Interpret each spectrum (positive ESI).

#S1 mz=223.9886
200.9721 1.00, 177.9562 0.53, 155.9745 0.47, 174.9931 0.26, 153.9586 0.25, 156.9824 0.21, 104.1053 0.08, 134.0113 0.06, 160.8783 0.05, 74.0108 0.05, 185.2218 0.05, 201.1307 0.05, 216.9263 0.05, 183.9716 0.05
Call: Reads as inorganic or metal-containing ion. Confidence 0.80. Observed at 474 s.

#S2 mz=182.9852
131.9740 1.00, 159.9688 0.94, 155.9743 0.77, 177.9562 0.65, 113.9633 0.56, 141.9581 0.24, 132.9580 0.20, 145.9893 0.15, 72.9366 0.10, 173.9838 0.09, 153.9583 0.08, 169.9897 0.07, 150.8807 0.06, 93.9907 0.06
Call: Reads as inorganic or metal-containing ion. Confidence 0.80. Observed at 476 s.

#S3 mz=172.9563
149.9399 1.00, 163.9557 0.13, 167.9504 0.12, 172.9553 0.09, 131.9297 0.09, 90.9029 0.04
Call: Reads as inorganic or metal-containing ion. Confidence 0.80. Observed at 478 s.

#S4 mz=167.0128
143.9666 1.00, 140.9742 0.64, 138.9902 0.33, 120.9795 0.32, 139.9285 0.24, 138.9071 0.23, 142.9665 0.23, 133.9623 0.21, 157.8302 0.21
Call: Reads as inorganic or metal-containing ion. Confidence 0.80. Observed at 478 s.

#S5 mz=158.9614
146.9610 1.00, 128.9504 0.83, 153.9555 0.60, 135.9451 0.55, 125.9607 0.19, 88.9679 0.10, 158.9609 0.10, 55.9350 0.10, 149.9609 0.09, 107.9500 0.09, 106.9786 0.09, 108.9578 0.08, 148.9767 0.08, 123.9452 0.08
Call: Reads as inorganic or metal-containing ion. Confidence 0.80. Observed at 480 s.

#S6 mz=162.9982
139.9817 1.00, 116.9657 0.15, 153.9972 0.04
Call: Reads as inorganic or metal-containing ion. A better scan would help confirm this. Confidence 0.77. Observed at 481 s.

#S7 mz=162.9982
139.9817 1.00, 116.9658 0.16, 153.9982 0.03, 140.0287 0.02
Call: Reads as inorganic or metal-containing ion. Confidence 0.80. Observed at 483 s.

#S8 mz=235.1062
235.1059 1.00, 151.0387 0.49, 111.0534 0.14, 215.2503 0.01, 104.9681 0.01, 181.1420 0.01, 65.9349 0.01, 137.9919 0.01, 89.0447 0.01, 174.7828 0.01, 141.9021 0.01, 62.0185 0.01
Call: C12H15N2O3+; most likely C12H14N2O3 as [M+H]+. No structure assigned. Confidence 0.71. Observed at 484 s.
Fragment ions: m/z 235.1059 C12H15N2O3+ (precursor) | m/z 151.0387 C8H7O3+

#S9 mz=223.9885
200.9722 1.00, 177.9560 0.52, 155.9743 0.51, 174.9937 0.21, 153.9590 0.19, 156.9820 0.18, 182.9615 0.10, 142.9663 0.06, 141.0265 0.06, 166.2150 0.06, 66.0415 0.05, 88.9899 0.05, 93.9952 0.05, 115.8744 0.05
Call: Reads as inorganic or metal-containing ion. Confidence 0.80. Observed at 486 s.

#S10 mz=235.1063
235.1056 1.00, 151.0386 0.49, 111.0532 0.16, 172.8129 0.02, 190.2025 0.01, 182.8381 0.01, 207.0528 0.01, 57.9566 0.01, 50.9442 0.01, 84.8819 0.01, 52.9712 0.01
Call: Best ion formula, uncertain: C12H15N2O3+. A better scan would help confirm this. Confidence 0.69. Observed at 486 s.
Fragment ions: m/z 235.1056 C12H15N2O3+ (precursor) | m/z 151.0386 C8H7O3+

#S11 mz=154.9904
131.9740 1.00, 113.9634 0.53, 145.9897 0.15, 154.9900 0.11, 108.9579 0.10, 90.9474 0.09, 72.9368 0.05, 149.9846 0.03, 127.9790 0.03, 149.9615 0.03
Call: Reads as inorganic or metal-containing ion. Confidence 0.80. Observed at 489 s.

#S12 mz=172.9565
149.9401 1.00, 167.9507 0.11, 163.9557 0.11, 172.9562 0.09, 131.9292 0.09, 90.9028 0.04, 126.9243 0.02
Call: Reads as inorganic or metal-containing ion. Confidence 0.80. Observed at 490 s.

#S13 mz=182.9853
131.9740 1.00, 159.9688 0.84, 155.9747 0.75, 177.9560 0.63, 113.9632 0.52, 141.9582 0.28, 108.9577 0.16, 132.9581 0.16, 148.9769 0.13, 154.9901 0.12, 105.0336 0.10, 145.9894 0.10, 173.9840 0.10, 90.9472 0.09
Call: Reads as inorganic or metal-containing ion. Confidence 0.80. Observed at 490 s.

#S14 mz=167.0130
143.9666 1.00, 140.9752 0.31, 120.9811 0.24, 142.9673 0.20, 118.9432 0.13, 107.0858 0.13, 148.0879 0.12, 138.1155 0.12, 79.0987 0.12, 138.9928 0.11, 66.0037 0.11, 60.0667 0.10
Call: Reads as inorganic or metal-containing ion. Confidence 0.80. Observed at 490 s.

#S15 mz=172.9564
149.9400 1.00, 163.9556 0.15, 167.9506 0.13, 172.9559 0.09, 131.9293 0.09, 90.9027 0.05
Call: Reads as inorganic or metal-containing ion. Confidence 0.80. Observed at 492 s.

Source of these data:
Instrument: LTQ Orbitrap Elite
Run details: run type: pooled QC
Title: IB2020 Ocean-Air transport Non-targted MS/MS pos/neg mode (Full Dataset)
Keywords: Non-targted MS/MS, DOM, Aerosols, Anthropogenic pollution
